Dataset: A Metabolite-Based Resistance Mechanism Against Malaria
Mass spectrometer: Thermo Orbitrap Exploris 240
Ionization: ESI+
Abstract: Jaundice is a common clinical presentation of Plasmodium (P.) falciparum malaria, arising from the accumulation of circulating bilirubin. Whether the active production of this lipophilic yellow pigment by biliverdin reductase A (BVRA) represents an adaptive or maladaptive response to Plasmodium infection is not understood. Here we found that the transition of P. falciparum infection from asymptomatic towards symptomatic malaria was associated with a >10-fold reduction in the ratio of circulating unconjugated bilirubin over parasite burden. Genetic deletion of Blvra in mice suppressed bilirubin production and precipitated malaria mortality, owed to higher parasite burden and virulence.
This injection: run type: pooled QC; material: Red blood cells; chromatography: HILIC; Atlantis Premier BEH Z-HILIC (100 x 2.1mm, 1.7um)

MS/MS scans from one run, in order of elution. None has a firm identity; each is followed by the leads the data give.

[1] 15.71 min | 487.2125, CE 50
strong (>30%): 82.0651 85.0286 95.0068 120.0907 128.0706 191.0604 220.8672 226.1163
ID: Tentatively Glucosylgalactosyl hydroxylysine, NCC(CCC(N)C(=O)O)OC1OC(CO)C(O)C(O)C1OC1OC(CO)C(O)C(O)C1O or a related isomer (C18H34N2O13, [M+H]+).
Structure candidates for C18H34N2O13 [M+H]+, most likely first: Glucosylgalactosyl hydroxylysine, NCC(CCC(N)C(=O)O)OC1OC(CO)C(O)C(O)C1OC1OC(CO)C(O)C(O)C1O, p=0.27; not listed, p=0.73
Peak assignments: 191.0604 C13H7N2+; 128.0706 C6H10NO2+; 85.0286 C4H5O2+; 82.0651 C5H8N+

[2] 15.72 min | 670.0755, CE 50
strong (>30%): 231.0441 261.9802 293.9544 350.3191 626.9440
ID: Reads as inorganic or metal-containing ion.

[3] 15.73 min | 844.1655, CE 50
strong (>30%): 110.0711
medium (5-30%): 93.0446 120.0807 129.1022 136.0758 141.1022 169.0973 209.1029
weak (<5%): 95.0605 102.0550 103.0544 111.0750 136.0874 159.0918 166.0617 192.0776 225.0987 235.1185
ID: Low-mass fragments fit 169.0973 C8H13N2O2+, 141.1022 C7H13N2O+, 136.0758 C8H10NO+, 129.1022 C6H13N2O+, 120.0807 C8H10N+, 110.0711 C5H8N3+, 93.0446 C5H5N2+.

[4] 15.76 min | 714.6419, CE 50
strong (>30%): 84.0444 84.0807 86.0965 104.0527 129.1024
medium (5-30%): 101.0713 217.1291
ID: Low-mass fragments fit 129.1024 C6H13N2O+, 101.0713 C4H9N2O+, 86.0965 C5H12N+, 84.0807 C5H10N+, 84.0444 C4H6NO+. The spectrum may be mixed.

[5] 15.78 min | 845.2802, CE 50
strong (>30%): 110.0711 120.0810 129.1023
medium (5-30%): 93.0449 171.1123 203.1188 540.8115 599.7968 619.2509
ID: Low-mass fragments fit 171.1123 C8H15N2O2+, 129.1023 C6H13N2O+, 120.0810 C8H10N+, 110.0711 C5H8N3+, 93.0449 C5H5N2+.

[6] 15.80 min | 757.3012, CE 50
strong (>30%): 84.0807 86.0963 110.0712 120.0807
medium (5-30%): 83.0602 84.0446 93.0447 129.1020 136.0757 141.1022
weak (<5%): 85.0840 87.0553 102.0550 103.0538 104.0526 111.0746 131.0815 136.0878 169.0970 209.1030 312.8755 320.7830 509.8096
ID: Low-mass fragments fit 141.1022 C7H13N2O+, 136.0757 C8H10NO+, 129.1020 C6H13N2O+, 120.0807 C8H10N+, 110.0712 C5H8N3+, 93.0447 C5H5N2+, 86.0963 C5H12N+, 84.0807 C5H10N+, 84.0446 C4H6NO+, 83.0602 C4H7N2+. The spectrum may be mixed.

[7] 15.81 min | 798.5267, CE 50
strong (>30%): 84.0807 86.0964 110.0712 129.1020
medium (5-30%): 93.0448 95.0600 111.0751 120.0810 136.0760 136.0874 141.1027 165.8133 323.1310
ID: Low-mass fragments fit 136.0760 C8H10NO+, 129.1020 C6H13N2O+, 120.0810 C8H10N+, 110.0712 C5H8N3+, 95.0600 C5H7N2+, 93.0448 C5H5N2+, 86.0964 C5H12N+, 84.0807 C5H10N+. The spectrum may be mixed.

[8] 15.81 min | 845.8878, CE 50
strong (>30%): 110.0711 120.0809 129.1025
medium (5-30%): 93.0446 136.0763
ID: Low-mass fragments fit 129.1025 C6H13N2O+, 120.0809 C8H10N+, 110.0711 C5H8N3+, 93.0446 C5H5N2+.

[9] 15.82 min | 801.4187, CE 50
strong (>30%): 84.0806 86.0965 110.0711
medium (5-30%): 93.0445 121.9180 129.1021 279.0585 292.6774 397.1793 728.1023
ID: Low-mass fragments fit 129.1021 C6H13N2O+, 110.0711 C5H8N3+, 93.0445 C5H5N2+, 86.0965 C5H12N+, 84.0806 C5H10N+.

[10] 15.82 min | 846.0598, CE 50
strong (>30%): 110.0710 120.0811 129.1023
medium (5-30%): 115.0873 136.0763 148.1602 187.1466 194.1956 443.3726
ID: Low-mass fragments fit 129.1023 C6H13N2O+, 120.0811 C8H10N+, 110.0710 C5H8N3+. The spectrum may be mixed.

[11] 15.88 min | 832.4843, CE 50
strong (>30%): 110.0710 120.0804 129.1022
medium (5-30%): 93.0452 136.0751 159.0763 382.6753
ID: Low-mass fragments fit 159.0763 C6H11N2O3+, 129.1022 C6H13N2O+, 120.0804 C8H10N+, 110.0710 C5H8N3+. The spectrum may be mixed.

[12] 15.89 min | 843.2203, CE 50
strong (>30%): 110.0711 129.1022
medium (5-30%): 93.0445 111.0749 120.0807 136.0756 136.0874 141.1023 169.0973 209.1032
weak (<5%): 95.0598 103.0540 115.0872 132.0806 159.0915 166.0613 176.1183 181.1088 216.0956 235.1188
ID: Low-mass fragments fit 169.0973 C8H13N2O2+, 141.1023 C7H13N2O+, 136.0756 C8H10NO+, 129.1022 C6H13N2O+, 120.0807 C8H10N+, 110.0711 C5H8N3+, 93.0445 C5H5N2+. The spectrum may be mixed.

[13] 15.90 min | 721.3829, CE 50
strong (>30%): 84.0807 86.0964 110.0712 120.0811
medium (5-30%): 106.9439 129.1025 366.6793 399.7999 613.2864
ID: Low-mass fragments fit 129.1025 C6H13N2O+, 120.0811 C8H10N+, 110.0712 C5H8N3+, 86.0964 C5H12N+, 84.0807 C5H10N+. The spectrum may be mixed.

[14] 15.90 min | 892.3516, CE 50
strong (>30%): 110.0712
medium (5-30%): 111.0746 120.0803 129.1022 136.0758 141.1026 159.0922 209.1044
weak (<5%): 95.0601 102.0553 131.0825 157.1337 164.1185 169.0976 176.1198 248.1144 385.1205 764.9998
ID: Low-mass fragments fit 141.1026 C7H13N2O+, 136.0758 C8H10NO+, 129.1022 C6H13N2O+, 120.0803 C8H10N+, 110.0712 C5H8N3+. The spectrum may be mixed.

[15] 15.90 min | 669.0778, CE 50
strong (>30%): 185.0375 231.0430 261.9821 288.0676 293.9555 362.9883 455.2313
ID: Reads as inorganic or metal-containing ion. A better scan would help confirm this.

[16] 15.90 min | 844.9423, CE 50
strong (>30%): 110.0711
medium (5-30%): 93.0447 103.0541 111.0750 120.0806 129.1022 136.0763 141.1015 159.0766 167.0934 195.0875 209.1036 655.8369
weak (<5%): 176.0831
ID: Low-mass fragments fit 159.0766 C6H11N2O3+, 129.1022 C6H13N2O+, 120.0806 C8H10N+, 110.0711 C5H8N3+, 103.0541 C8H7+, 93.0447 C5H5N2+. The spectrum may be mixed.
